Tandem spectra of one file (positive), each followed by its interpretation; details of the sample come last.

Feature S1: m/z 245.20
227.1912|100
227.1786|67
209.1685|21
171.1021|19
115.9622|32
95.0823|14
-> Likely inorganic or metal-containing ion. This scan alone may not settle the call. Retention 11.4 min.

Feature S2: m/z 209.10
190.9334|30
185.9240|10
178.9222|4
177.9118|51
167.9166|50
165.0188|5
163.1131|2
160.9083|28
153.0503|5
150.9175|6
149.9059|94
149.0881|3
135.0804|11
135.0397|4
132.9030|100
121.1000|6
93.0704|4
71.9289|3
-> Likely inorganic or metal-containing ion. Retention 11.4 min.

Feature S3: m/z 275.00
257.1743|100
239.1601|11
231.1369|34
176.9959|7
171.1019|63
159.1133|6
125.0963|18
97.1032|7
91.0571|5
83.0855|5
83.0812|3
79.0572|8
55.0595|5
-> Formula: undetermined. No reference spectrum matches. Retention 11.4 min.

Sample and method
Species: Mus musculus
Acquired on: ABI Sciex 5600 TripleTOF
Genotype: Ahr heterozygous (Ahr+/-)
Treatment: none (chow diet)
Material: serum
This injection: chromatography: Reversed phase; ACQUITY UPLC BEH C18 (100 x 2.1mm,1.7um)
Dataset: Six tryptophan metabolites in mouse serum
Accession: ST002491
